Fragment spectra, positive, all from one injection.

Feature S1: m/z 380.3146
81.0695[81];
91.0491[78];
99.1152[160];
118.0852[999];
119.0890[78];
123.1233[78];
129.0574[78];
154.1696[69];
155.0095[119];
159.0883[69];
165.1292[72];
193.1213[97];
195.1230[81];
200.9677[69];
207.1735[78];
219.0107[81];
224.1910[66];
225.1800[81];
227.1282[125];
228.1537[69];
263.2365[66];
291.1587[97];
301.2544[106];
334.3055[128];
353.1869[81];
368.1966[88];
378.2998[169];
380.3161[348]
A weak lead: FA 18:2 amide of valine, C23H41NO3, [M+H]+. tR 7.1 min.
Assigned peaks: 380.3161 C23H42NO3+ (precursor); 263.2365 C18H31O+; 207.1735 C14H23O+; 193.1213 C12H17O2+; 118.0852 C5H12NO2+; 81.0695 C6H9+

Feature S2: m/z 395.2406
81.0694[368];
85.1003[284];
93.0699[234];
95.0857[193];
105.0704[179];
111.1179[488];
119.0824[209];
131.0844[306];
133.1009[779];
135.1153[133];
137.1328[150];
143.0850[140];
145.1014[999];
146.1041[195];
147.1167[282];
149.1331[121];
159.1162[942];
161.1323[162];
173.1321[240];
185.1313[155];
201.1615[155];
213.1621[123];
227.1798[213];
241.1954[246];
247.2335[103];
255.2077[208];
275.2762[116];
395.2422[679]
Tentative composition C20H36NaO6+. tR 7.1 min.
Assigned peaks: 395.2422 C20H36NaO6+ (precursor); 241.1954 C18H25+; 227.1798 C17H23+; 185.1313 C14H17+; 173.1321 C13H17+; 161.1323 C12H17+; 159.1162 C12H15+; 149.1331 C11H17+; 147.1167 C11H15+; 145.1014 C11H13+; 143.0850 C11H11+; 137.1328 C10H17+; 133.1009 C10H13+; 131.0844 C10H11+; 105.0704 C8H9+; 95.0857 C7H11+; 93.0699 C7H9+; 85.1003 C6H13+; 81.0694 C6H9+

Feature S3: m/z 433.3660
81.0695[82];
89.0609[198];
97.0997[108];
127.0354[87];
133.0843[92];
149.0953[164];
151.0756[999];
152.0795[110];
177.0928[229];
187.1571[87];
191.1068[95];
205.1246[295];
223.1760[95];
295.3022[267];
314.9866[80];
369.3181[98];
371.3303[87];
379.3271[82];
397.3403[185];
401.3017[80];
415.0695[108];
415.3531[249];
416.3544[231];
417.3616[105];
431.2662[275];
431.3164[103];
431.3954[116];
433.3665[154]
The ion is C28H49O3+. This scan alone may not settle the call. tR 7.1 min.

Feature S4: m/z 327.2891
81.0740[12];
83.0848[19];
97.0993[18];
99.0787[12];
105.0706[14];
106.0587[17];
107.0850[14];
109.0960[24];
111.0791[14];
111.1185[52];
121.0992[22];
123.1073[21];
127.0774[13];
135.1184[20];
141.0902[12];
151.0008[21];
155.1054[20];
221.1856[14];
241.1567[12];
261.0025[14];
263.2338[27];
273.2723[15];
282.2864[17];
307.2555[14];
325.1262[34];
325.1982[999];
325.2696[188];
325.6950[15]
Tentative composition C20H39O3+. This scan alone may not settle the call. Much of the strong signal is not assigned to this ion. tR 7.1 min.

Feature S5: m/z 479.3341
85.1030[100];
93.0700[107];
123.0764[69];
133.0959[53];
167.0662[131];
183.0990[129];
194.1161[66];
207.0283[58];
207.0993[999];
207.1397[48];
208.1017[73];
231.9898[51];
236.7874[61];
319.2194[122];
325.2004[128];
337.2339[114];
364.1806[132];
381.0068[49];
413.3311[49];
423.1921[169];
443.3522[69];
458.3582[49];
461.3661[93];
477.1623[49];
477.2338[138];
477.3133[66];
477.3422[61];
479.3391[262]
Tentative composition C26H48NaO6+. tR 7.1 min.
Assigned peaks: 479.3391 C26H48NaO6+ (precursor); 337.2339 C18H34NaO4+; 325.2004 C18H29O5+; 207.0993 C10H16NaO3+; 183.0990 C8H16NaO3+; 93.0700 C7H9+

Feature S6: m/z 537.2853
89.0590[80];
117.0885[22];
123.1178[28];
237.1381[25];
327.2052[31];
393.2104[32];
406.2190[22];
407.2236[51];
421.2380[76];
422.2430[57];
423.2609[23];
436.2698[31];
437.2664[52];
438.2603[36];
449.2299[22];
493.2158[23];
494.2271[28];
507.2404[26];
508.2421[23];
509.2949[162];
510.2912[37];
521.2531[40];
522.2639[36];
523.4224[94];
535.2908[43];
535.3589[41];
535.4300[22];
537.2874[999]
Tentative composition C33H37N4O3+. tR 7.1 min.

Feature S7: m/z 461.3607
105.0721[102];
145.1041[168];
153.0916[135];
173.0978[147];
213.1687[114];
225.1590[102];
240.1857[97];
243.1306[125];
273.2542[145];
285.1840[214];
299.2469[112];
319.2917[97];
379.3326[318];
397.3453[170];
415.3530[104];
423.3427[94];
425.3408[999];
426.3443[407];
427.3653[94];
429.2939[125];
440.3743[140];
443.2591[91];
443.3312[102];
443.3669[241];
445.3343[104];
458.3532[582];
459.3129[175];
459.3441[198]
The ion is C29H49O4+. This scan alone may not settle the call. tR 7.1 min.

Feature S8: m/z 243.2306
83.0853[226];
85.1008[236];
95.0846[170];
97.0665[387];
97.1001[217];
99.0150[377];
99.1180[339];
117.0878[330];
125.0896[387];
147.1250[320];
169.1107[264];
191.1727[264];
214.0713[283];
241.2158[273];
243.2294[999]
The ion is C15H31O2+. This scan alone may not settle the call. tR 7.1 min.

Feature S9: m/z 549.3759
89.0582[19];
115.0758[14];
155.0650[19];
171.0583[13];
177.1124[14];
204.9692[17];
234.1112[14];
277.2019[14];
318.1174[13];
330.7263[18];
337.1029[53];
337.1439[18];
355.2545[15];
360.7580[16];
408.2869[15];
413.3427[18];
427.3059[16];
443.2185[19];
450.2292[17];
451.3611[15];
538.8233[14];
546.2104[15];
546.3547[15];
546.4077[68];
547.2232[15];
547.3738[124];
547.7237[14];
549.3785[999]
Tentative composition C32H53O7+. This scan alone may not settle the call. tR 7.2 min.

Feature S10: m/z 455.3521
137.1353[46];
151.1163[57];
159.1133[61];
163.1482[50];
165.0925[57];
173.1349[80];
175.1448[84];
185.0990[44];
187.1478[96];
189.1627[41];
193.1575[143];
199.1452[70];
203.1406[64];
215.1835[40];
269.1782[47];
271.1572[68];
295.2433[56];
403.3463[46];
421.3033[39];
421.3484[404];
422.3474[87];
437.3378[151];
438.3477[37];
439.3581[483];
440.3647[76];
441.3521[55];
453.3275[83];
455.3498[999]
The ion is C30H47O3+. tR 7.2 min.

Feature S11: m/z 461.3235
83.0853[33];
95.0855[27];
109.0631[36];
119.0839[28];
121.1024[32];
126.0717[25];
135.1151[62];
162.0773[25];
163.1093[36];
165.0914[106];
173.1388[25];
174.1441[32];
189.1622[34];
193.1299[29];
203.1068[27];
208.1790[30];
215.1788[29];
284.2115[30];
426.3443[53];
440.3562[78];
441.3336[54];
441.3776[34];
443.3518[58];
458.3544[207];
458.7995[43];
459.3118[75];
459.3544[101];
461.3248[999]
Tentative composition C28H45O5+. This scan alone may not settle the call. tR 7.2 min.

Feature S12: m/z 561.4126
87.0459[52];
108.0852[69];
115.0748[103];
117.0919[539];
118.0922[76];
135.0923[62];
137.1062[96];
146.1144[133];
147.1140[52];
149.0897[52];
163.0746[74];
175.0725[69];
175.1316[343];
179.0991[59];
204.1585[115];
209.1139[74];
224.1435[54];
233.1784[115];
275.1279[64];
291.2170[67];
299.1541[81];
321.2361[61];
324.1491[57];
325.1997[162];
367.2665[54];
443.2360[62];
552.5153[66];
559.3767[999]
Tentative composition C34H57O6+. This scan alone may not settle the call. tR 7.2 min.

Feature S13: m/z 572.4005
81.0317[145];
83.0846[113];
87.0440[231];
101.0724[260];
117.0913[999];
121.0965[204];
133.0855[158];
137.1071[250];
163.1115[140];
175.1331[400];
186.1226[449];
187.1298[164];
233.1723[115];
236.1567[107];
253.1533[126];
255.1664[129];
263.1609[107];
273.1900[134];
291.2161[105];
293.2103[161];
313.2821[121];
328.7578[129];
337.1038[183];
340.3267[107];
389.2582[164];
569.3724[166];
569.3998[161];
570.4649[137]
Small ions: 163.1115 C11H15O+, 137.1071 C8H13N2+, 133.0855 C6H13O3+, 121.0965 C4H13N2O2+, 117.0913 C6H13O2+, 87.0440 C4H7O2+. Often a marker: 133.0855 (polyethylene glycol unit); isomers are possible. Formula: undetermined. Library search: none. tR 7.2 min.

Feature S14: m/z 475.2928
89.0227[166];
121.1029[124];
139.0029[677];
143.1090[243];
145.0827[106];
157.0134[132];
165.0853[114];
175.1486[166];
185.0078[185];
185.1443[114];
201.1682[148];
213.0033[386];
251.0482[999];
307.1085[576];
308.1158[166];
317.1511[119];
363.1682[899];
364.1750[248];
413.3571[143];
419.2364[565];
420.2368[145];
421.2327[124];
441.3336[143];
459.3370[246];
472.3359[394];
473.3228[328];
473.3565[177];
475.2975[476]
Tentative composition C28H40N2NaO3+. This scan alone may not settle the call. tR 7.2 min.

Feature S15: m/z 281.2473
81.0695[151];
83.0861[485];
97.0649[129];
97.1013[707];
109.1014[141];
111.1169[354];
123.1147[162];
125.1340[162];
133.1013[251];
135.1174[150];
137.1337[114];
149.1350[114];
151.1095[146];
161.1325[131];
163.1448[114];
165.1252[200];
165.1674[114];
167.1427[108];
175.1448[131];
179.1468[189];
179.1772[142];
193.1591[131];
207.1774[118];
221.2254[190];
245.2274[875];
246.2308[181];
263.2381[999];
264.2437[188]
The ion is C18H33O2+. This scan alone may not settle the call. tR 7.2 min.

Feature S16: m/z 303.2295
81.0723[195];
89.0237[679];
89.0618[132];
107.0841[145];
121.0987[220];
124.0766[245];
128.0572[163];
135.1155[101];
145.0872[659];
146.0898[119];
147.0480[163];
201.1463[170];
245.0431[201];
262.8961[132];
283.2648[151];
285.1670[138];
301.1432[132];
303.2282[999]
Tentative composition C18H32NaO2+. This scan alone may not settle the call. Much of the strong signal is not assigned to this ion. tR 7.2 min.

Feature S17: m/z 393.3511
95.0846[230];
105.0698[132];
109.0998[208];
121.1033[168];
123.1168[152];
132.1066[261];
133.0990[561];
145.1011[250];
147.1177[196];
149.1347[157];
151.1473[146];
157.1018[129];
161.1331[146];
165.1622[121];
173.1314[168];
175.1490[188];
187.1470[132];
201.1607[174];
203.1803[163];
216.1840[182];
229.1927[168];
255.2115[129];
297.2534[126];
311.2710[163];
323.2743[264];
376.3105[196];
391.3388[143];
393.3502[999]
Tentative composition C29H45+. This scan alone may not settle the call. tR 7.2 min.

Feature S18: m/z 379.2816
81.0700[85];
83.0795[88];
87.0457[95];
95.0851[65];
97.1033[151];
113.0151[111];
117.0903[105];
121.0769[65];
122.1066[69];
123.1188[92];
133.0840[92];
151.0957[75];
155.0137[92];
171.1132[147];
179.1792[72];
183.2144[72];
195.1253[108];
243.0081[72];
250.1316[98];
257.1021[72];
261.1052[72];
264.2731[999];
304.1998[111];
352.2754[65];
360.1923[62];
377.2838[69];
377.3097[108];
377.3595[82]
Small ions: 95.0851 C7H11+, 81.0700 C6H9+. Formula: undetermined. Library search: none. tR 7.3 min.

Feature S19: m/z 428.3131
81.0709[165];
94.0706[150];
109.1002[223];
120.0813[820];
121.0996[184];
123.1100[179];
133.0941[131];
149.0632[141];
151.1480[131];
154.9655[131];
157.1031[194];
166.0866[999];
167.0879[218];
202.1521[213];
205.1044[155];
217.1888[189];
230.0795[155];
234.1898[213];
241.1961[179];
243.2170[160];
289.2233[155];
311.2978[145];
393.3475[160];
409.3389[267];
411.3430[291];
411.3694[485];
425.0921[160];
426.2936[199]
Small ions: 166.0866 C9H12NO2+, 151.1480 C11H19+, 120.0813 C8H10N+. Often a marker: 120.0813 (phenylalanine immonium); isomers are possible. Formula: undetermined. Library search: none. tR 7.3 min.

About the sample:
Organism: Homo sapiens
Acquired on: maXis
This injection: material: feces
Title: Danone fermentation study
Tags: fecal, fermentation, fermented foods
